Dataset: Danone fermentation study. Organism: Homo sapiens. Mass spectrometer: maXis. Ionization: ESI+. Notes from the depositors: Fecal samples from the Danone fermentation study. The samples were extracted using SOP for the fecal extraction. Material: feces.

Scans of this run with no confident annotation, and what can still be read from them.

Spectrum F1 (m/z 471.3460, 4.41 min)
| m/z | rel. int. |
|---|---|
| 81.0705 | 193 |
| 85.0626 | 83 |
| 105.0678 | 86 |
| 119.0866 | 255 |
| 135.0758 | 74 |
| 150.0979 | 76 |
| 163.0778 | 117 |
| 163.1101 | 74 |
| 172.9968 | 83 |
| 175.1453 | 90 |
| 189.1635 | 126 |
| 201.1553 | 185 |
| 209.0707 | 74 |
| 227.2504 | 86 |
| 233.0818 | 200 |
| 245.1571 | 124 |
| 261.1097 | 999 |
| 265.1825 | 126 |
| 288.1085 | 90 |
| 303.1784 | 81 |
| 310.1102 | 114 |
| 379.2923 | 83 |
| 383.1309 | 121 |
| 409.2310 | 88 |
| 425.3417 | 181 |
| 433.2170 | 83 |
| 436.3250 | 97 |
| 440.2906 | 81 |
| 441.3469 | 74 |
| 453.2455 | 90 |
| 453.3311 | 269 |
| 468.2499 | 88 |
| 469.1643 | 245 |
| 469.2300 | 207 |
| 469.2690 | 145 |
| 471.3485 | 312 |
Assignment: The ion is C30H47O4+.

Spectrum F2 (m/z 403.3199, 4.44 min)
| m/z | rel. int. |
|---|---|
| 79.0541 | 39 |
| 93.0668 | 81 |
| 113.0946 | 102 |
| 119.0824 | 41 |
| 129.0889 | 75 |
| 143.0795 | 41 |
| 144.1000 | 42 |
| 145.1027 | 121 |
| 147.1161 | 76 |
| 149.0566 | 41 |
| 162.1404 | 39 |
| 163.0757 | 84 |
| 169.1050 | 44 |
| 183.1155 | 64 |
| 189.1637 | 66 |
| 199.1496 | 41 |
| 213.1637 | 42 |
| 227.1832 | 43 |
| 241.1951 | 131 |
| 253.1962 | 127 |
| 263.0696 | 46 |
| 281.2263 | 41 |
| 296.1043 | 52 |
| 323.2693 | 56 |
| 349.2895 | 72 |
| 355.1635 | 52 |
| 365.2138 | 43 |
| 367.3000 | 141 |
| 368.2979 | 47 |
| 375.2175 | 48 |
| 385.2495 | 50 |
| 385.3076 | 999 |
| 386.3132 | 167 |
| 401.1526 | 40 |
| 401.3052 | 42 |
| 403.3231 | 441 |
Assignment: C26H43O3+; most likely C26H42O3 as [M+H]+. No structure assigned. (p = 0.71).
Peaks:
  403.3231 = C26H43O3+ precursor
  385.3076 = C26H41O2+
  241.1951 = C18H25+
  213.1637 = C16H21+
  189.1637 = C14H21+
  183.1155 = C14H15+
  147.1161 = C11H15+
  113.0946 = C7H13O+
Structure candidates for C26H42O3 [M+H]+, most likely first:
  CC(=O)C12CCCCC1CC1C3CC(C)C4(O)CC(O)CCC4(C)C3CCC12C: 9%
  CC(CCCC(C)(C)O)C1CCC2C(=CC=C3CC(O)CCC3=O)CCCC21C: 5%
  something else: 86%

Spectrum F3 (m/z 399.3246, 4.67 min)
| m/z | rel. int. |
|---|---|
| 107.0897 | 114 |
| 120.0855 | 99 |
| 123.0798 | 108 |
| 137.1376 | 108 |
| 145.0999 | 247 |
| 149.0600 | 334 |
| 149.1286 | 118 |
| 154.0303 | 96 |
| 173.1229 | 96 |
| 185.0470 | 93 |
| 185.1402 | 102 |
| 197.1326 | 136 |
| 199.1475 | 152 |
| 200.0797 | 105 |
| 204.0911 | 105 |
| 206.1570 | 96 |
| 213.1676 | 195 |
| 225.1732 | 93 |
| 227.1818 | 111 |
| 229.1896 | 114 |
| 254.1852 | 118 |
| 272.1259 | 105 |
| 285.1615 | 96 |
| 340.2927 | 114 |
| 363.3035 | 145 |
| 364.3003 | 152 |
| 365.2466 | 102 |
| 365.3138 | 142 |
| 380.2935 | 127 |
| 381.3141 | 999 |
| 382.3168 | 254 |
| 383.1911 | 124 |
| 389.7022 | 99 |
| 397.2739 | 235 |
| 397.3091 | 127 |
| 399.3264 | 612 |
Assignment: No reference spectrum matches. No formula scored well. Fragments with one fitting formula: 145.0999 C11H13+, 123.0798 C8H11O+.

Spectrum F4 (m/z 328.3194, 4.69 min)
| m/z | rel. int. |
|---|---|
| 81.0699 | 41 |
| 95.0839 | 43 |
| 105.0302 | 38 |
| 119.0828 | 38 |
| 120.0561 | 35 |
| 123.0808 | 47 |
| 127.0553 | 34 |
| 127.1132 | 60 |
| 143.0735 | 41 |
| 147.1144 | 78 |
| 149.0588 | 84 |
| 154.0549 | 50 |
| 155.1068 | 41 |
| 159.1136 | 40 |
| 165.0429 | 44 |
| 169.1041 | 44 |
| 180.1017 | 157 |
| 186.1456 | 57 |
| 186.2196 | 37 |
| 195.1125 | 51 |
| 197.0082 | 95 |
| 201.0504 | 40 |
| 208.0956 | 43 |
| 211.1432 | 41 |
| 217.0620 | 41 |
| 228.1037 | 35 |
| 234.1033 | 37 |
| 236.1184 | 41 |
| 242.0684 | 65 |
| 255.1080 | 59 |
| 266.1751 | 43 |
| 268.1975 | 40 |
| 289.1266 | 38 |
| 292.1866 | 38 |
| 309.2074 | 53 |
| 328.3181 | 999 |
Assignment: Best ion formula, uncertain: C20H42NO2+. This scan alone may not settle the call.

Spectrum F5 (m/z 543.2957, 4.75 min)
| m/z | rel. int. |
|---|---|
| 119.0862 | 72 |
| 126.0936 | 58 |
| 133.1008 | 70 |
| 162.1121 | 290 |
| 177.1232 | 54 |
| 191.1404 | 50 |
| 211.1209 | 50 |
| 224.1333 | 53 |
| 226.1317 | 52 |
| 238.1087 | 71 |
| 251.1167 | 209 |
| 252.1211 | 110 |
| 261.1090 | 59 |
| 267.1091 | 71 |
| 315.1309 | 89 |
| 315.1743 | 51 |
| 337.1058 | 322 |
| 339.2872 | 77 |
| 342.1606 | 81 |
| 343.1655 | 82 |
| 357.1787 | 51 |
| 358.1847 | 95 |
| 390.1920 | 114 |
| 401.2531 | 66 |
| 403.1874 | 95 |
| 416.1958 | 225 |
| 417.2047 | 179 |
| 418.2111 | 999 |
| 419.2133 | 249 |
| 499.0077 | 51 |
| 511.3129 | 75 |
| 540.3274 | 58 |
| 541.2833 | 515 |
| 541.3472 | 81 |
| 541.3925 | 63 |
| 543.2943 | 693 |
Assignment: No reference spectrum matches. No formula scored well. Fragments with one fitting formula: 162.1121 C7H16NO3+, 133.1008 C10H13+.

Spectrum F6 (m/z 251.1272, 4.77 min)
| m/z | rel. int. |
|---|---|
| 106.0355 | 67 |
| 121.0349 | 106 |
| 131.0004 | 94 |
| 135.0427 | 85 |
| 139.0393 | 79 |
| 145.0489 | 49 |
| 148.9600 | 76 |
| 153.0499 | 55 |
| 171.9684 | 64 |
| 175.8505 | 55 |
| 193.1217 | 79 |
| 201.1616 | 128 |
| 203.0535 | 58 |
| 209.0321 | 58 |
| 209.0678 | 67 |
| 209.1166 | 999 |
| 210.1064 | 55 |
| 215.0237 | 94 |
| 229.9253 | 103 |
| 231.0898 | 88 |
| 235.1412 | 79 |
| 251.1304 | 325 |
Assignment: Best ion formula, uncertain: C14H19O4+. (p = 0.79).
Peaks:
  209.1166 = C12H17O3+
  193.1217 = C12H17O2+
  145.0489 = C6H9O4+
  135.0427 = C8H7O2+
Structure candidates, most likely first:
  CCCCCc1oc(CCC(=O)O)c(C(=O)O)c1C as [M+H-H2O]+: 25%
  (6-acetyloxy-2,7-dimethylocta-2,6-dien-4-yn-3-yl) acetate, CC(=O)OC(C#CC(OC(C)=O)=C(C)C)=C(C)C as [M+H]+: 5%
  Trichorin B, COc1ccc(C=C(C)C)c(OC(C)=O)c1OC as [M+H]+: 3%
  something else: 67%

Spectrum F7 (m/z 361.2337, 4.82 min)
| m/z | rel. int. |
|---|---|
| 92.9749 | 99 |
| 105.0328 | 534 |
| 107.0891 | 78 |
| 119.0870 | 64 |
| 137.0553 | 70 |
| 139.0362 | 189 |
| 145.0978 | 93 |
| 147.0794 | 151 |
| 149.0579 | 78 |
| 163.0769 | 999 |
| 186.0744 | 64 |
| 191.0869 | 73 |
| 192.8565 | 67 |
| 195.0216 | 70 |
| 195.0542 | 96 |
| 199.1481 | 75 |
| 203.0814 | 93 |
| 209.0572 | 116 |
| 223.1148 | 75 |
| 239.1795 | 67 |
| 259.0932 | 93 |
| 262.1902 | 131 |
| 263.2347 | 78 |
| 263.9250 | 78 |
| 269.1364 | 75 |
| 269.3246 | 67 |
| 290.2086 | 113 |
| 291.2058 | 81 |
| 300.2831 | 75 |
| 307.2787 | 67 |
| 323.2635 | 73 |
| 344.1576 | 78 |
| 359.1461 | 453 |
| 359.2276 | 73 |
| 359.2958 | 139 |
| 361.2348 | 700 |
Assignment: Best ion formula, uncertain: C20H34NaO4+. This scan alone may not settle the call.

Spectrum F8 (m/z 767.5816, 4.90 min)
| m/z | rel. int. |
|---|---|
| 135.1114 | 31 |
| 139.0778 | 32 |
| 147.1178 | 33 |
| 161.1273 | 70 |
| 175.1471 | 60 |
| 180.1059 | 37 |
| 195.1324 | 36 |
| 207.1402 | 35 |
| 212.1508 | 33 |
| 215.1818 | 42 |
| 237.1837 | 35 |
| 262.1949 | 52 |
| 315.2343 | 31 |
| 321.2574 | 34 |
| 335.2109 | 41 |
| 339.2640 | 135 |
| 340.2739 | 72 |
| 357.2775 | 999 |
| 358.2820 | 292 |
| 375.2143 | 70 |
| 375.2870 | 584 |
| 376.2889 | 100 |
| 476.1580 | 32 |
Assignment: Tentatively CC(CCC(=O)OC1CCC2(C)C(C1)CC(O)C1C2CCC2(C)C(C(C)CCC(=O)O)CCC12)C1CCC2C3CC(O)C4CC(O)CCC4(C)C3CCC12C or a related isomer (C48H78O7, [M+H]+). Likely class: Steroids and steroid derivatives. This scan alone may not settle the call. (p = 0.69).
Peaks:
  375.2870 = C24H39O3+
  375.2143 = C22H31O5+
  357.2775 = C24H37O2+
  175.1471 = C13H19+
